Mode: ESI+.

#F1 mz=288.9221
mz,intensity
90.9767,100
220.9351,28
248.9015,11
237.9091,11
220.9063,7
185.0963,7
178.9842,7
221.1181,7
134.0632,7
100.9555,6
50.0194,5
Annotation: Reads as inorganic or metal-containing ion. RT 0.2 min.

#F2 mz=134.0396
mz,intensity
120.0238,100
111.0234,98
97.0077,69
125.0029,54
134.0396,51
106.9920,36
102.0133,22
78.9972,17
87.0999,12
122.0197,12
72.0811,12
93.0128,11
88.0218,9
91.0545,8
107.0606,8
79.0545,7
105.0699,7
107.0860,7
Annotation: Precursor loses CH4O to 102.0133. Formula: undetermined. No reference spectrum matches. RT 0.3 min.

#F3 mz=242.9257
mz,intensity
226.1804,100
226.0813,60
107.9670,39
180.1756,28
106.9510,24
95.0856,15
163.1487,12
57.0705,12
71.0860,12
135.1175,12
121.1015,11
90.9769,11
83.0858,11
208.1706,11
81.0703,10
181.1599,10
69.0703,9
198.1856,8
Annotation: Formula: undetermined. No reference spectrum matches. RT 4.4 min.

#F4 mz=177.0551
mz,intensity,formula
149.0237,100,C8H5O3+ (C2H4 lost)
88.0217,11,
150.0271,10,
119.0496,5,C8H7O+ (C2H2O2 lost)
177.0550,5,C10H9O3+ (precursor)
150.0917,5,
73.0287,5,C3H5O2+ (C7H4O lost)
74.9867,3,
135.0924,3,
70.9958,3,
Annotation: Likely Monoethyl phthalate, CCOC(=O)c1ccccc1C(=O)O (C10H10O4, [M+H-H2O]+). RT 4.5 min.
Ranked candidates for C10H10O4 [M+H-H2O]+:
- Monoethyl phthalate, CCOC(=O)c1ccccc1C(=O)O, p=0.74
- other, p=0.26

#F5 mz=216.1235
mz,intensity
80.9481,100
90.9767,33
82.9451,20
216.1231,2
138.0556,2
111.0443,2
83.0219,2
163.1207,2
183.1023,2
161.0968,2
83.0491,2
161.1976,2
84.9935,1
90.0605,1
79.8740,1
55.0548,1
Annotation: Ion formula probably C10H18NO4+. This ion alone may not settle the call. Some main peaks are unassigned, so the spectrum may be mixed. RT 4.5 min.

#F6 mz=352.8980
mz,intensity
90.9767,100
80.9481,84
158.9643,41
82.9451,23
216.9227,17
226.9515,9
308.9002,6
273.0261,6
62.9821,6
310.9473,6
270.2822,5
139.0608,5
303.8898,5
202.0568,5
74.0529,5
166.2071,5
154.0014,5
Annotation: Reads as inorganic or metal-containing ion. RT 6.2 min.

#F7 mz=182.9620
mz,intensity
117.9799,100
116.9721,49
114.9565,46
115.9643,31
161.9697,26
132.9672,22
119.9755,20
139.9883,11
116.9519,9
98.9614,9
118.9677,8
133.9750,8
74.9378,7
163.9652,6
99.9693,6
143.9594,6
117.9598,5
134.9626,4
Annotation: Reads as inorganic or metal-containing ion. RT 8.3 min.

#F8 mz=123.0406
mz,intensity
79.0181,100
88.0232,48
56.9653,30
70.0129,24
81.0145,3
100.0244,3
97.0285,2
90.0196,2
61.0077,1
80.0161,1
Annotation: Reads as magnesium adduct ion (MgC4H7N2O+). RT 8.4 min.

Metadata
Instrument: Q Exactive
Study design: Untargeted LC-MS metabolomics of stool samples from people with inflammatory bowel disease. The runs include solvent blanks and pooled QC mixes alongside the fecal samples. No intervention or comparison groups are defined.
Sample: run type: blank
Title: IBD Stool Samples Metabolomics
